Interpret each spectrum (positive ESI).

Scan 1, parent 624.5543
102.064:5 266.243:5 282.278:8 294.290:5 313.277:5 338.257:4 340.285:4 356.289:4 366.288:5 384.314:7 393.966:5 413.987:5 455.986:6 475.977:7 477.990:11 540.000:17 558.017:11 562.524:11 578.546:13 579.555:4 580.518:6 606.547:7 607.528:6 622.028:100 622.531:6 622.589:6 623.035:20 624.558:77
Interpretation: Ion formula probably C38H74NO5+. Much of the strong signal is not assigned to this ion. tR 584 s.

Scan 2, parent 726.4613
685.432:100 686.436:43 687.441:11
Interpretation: Tentative formulas, best first: C35H68NO14+ 0.16. tR 588 s.

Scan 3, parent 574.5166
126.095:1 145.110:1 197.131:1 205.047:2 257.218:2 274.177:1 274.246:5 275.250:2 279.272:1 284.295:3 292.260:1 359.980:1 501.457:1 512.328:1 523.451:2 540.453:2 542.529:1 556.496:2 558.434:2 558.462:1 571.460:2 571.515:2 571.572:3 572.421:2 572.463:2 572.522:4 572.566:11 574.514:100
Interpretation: The ion is C35H69NNaO3+. Another ion of the same compound would help confirm this. tR 576 s.

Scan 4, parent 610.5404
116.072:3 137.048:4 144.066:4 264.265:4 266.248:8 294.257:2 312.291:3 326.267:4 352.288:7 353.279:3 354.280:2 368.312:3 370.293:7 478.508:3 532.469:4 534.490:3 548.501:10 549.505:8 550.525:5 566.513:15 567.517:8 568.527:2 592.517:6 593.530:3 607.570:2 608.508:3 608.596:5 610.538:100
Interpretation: Neutral losses: C2H4O2 to 550.525. By mass alone: 116.072 C5H10NO2+. tR 603 s.

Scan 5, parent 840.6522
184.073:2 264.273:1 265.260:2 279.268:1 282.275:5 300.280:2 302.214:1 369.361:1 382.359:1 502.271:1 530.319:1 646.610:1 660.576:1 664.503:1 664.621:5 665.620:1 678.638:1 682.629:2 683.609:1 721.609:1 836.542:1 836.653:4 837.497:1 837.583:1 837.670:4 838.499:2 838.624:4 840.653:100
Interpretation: Neutral losses: C6H8O6 to 664.621. tR 580 s.

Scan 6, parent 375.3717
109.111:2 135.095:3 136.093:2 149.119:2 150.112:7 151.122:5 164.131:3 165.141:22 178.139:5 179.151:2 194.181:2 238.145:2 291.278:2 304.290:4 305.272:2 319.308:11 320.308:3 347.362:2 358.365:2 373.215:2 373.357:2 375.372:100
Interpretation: Neutral losses: C4H8 to 319.308. By mass alone: 150.112 C6H16NO3+. tR 569 s.

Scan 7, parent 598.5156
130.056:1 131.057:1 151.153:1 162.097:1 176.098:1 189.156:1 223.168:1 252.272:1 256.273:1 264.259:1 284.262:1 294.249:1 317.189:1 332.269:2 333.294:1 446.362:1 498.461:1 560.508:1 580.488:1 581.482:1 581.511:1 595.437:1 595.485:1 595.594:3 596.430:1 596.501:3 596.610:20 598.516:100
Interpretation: The ion is C37H69NNaO3+. Another ion of the same compound would help confirm this. tR 566 s.

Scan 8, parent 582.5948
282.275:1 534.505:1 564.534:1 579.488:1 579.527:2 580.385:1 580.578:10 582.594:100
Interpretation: Tentative formulas, best first: C41H76N+ 0.19. tR 542 s.

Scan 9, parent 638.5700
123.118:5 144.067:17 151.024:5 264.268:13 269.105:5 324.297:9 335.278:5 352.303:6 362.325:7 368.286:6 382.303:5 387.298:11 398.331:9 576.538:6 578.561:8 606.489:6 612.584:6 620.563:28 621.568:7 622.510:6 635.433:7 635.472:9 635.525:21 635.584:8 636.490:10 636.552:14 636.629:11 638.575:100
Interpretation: Ion formula probably C39H76NO5+. tR 593 s.

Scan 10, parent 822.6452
135.116:1 172.118:1 192.049:1 213.017:1 238.215:1 264.266:7 265.272:2 282.247:1 282.283:4 298.301:1 301.134:1 344.190:1 620.529:1 628.608:3 630.621:2 638.600:3 639.584:1 639.620:2 642.578:1[C40H77NNaO3+] 656.616:1 686.439:1 690.583:2 807.617:1 818.637:3 819.501:1 819.647:4 820.647:5 822.648:100[C46H89NNaO9+ (precursor)]
Interpretation: A weak lead: HexCer 40:1;O3, C46H89NO9, [M+Na]+. A better scan would help confirm this. Estimated probability 0.69. tR 604 s.

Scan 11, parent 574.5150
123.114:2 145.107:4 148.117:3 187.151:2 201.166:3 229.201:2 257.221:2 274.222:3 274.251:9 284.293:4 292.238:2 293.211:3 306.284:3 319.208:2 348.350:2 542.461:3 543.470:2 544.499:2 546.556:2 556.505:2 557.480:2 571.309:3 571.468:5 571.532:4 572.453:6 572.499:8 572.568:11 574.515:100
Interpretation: The ion is C35H69NNaO3+. Another ion of the same compound would help confirm this. tR 578 s.

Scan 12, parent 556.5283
95.092:3 109.106:3 252.269:8[C17H34N+] 256.264:12[C16H34NO+] 257.260:2 264.268:29[C18H34N+] 265.264:10 266.257:3 270.287:4 282.279:35[C18H36NO+] 283.287:9 300.291:25[C18H38NO2+] 301.291:5 318.299:8[C18H40NO3+] 520.486:3 520.517:4 538.516:16[C34H68NO3+ (loss of H2O)] 539.517:7 553.545:2 554.393:2 554.563:100
Interpretation: The ion is C34H70NO4+. Likely class: Sphingolipids. Estimated probability 0.99. tR 541 s.

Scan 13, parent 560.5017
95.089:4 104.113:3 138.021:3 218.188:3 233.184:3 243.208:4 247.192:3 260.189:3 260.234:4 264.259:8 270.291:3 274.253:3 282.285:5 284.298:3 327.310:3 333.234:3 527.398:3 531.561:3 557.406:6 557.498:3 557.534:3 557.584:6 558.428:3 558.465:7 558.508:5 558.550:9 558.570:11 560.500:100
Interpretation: Ion formula probably C36H66NO3+. A better scan would help confirm this. tR 558 s.

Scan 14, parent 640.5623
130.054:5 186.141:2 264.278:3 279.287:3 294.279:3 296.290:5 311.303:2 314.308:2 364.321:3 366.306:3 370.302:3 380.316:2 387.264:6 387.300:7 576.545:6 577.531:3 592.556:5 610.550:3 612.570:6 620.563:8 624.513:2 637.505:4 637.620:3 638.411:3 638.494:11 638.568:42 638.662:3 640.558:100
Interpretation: The ion is C40H75NNaO3+. Another ion of the same compound would help confirm this. tR 598 s.

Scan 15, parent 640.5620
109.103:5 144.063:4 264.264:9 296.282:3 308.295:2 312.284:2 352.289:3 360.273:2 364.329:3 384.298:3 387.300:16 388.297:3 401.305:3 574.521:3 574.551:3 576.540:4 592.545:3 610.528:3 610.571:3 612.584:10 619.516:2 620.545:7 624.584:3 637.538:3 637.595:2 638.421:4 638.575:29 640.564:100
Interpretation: Ion formula probably C40H75NNaO3+. Another ion of the same compound would help confirm this. tR 597 s.

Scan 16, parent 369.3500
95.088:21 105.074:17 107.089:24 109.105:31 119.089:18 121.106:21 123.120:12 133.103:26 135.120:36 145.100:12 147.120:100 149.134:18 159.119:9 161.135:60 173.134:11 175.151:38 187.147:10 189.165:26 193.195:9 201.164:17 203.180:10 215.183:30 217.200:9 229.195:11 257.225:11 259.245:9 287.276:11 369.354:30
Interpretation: The ion is C27H45+. A better scan would help confirm this. Much of the strong signal is not assigned to this ion. tR 550 s.

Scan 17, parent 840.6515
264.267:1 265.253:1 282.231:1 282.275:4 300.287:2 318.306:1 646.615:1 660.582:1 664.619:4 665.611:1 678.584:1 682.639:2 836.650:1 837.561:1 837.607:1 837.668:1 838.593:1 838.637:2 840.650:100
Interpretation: The ion is C46H91NNaO10+. Another ion of the same compound would help confirm this. tR 584 s.

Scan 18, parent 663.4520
327.073:4 383.138:10[C22H24O4P+] 384.146:4 439.201:48[C26H32O4P+] 440.204:16 441.207:3 495.263:100[C30H40O4P+] 496.144:3 496.265:40 497.266:6 551.327:60[C34H48O4P+] 552.319:17 553.317:7 598.508:3 607.319:5 607.385:15 608.350:5 608.386:10 609.392:3 628.593:6 629.602:5 630.565:3 660.550:6 660.624:9 661.486:3 661.551:5 661.621:5 663.454:5[C42H64O4P+ (precursor)]
Interpretation: Likely Tris(2,4-di-tert-butylphenyl)phosphate, CC(C)(C)c1ccc(OP(=O)(Oc2ccc(C(C)(C)C)cc2C(C)(C)C)Oc2ccc(C(C)(C)C)cc2C(C)(C)C)c(C(C)(C)C)c1 (C42H63O4P, [M+H]+). Estimated probability 0.81. tR 587 s.
Candidates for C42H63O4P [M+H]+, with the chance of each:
- Tris(2,4-di-tert-butylphenyl)phosphate, CC(C)(C)c1ccc(OP(=O)(Oc2ccc(C(C)(C)C)cc2C(C)(C)C)Oc2ccc(C(C)(C)C)cc2C(C)(C)C)c(C(C)(C)C)c1 (0.81)
- none of these (0.19)

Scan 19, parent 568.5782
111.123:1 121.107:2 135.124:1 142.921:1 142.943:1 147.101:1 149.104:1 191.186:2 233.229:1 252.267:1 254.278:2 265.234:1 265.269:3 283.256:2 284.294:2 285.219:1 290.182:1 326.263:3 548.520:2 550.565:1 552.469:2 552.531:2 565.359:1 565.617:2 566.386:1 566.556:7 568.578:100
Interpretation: Likely inorganic or metal-containing ion. A better scan would help confirm this. Estimated probability 0.72. tR 572 s.

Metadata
Source given for the study: animalia
MS platform: maXis
Preparation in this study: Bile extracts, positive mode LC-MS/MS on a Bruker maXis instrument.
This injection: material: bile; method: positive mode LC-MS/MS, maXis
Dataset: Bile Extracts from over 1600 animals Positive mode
Keywords: Bile Acids, Animals, Bile Salts
